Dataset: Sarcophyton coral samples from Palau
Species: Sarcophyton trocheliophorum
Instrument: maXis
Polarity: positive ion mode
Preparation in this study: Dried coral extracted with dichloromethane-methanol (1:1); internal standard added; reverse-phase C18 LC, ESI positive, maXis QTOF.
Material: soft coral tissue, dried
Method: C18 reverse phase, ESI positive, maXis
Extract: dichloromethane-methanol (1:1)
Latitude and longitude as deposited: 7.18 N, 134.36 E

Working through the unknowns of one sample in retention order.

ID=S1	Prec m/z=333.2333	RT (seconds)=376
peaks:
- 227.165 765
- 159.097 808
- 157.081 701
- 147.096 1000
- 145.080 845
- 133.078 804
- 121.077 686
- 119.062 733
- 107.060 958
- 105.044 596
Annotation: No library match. No confident formula. Fragments with one fitting formula: 107.060 C6H7N2+.

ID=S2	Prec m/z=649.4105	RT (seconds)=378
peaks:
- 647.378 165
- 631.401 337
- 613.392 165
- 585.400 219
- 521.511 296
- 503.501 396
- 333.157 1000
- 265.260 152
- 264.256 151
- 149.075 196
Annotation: Best ion formula, uncertain: C40H57O7+. A better scan would help confirm this. Much of the strong signal is not assigned to this ion.

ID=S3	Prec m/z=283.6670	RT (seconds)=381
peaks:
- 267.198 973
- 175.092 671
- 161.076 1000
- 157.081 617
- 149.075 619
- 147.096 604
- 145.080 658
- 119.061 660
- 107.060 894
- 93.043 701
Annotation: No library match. No confident formula.

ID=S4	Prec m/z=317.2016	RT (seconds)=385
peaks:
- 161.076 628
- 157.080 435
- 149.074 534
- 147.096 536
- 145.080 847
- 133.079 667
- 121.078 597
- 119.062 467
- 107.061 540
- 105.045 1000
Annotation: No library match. No confident formula. Fragments with one fitting formula: 107.061 C6H7N2+, 105.045 C6H5N2+.

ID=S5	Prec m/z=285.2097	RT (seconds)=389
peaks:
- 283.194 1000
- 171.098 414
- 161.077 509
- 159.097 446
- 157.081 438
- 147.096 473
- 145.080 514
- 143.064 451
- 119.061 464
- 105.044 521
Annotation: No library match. No confident formula.

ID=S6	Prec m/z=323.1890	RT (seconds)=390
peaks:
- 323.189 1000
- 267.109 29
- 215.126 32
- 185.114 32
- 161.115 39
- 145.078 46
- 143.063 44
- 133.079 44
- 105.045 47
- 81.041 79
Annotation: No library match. No confident formula. Fragments with one fitting formula: 105.045 C6H5N2+.

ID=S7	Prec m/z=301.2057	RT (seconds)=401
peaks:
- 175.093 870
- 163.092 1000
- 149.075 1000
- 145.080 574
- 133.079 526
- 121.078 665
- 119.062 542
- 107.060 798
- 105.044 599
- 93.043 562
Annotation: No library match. No confident formula.

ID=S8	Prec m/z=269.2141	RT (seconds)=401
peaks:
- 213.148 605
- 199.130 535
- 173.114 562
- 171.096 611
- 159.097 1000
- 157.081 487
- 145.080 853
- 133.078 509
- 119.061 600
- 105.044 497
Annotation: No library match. No confident formula.

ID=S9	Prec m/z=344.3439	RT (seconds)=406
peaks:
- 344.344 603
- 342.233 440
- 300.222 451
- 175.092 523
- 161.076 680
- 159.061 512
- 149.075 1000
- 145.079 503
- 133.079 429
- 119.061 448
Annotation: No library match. No confident formula.

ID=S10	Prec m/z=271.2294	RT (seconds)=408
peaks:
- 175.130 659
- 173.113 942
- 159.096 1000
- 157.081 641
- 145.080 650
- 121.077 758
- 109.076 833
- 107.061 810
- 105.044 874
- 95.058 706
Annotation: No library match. No confident formula.

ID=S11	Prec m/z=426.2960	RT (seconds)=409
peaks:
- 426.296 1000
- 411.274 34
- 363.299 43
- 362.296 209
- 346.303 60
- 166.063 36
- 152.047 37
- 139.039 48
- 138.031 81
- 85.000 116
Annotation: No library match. No confident formula. Fragments with one fitting formula: 139.039 C7H7O3+.

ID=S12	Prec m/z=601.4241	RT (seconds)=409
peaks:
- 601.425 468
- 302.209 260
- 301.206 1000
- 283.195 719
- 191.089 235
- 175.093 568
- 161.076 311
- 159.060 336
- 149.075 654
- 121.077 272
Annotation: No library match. No confident formula.

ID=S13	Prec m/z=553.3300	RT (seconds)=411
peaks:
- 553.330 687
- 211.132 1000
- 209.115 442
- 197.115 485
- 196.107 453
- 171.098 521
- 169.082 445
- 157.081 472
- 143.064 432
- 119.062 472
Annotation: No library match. No confident formula.

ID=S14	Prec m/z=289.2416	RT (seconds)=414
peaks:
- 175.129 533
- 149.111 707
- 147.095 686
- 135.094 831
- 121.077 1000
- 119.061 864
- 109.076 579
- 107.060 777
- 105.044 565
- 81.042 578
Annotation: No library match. No confident formula.

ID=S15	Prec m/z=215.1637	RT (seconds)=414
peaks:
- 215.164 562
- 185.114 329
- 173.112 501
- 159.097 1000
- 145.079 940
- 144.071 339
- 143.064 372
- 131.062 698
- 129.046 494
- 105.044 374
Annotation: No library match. No confident formula.

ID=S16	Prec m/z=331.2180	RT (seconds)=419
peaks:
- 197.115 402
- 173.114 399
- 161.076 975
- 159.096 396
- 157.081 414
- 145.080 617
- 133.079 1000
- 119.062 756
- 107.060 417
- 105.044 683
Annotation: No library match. No confident formula. Fragments with one fitting formula: 107.060 C6H7N2+, 105.044 C6H5N2+.

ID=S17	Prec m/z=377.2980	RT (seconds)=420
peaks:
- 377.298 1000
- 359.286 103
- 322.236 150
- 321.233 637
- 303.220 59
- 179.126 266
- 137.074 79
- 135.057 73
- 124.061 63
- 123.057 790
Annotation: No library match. No confident formula. Mass differences fit H2O to 359.286.

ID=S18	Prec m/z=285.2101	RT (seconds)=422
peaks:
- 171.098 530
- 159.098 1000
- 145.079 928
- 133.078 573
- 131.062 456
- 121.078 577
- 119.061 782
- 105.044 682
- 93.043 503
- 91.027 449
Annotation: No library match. No confident formula.

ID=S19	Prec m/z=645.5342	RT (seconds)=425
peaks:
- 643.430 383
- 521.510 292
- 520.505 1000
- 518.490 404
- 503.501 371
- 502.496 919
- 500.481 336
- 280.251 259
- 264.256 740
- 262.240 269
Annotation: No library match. No confident formula.

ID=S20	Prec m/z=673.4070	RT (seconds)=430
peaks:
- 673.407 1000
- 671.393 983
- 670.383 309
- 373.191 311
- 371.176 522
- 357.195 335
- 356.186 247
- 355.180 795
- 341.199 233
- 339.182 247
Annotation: Best ion formula, uncertain: C40H58NaO7+. Another ion of the same compound would help confirm this.

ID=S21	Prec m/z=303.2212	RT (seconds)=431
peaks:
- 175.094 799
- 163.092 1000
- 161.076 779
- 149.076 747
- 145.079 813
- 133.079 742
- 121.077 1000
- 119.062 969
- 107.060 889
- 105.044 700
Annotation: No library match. No confident formula.

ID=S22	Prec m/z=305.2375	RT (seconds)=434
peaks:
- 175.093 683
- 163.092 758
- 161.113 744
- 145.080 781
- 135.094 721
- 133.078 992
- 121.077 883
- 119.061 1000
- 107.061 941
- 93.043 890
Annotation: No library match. No confident formula.

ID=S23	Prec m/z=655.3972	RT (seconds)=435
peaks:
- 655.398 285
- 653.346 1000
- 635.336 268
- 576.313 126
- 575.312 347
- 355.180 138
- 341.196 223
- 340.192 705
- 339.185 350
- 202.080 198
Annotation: Composition C40H56NaO6+; not identified further. A better scan would help confirm this. Much of the strong signal is not assigned to this ion.

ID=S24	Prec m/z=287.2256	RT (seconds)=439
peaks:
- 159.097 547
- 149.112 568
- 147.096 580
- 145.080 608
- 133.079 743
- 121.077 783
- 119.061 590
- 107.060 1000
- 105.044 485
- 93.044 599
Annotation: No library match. No confident formula.

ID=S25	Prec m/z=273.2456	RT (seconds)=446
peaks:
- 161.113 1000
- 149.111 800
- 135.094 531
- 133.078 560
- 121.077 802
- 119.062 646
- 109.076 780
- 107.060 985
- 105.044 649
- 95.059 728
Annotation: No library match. No confident formula.

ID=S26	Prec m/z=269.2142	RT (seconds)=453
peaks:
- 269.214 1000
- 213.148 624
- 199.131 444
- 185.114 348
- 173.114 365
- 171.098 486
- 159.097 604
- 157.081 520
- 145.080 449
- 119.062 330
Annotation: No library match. No confident formula.

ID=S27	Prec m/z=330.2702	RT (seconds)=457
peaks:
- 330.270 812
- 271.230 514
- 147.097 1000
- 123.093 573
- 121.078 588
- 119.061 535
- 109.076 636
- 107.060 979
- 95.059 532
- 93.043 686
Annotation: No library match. No confident formula. Fragments with one fitting formula: 109.076 C6H9N2+, 107.060 C6H7N2+.

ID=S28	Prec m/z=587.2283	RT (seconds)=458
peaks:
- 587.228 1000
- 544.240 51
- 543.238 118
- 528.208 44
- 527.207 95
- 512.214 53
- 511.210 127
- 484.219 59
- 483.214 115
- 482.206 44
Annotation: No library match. Ranked ion formulas (unconfirmed): C26H39N2O11S+ (83% of fragment height). Mass differences fit CO2 to 543.238, C2H4O2 to 527.207.

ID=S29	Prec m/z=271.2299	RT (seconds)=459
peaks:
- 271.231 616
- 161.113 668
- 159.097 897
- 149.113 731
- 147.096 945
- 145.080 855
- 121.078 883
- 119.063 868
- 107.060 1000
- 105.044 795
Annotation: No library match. No confident formula.

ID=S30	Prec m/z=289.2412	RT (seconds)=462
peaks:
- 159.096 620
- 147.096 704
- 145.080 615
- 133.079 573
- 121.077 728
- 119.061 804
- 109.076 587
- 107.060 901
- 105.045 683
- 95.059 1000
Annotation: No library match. No confident formula. Fragments with one fitting formula: 119.061 C7H7N2+.
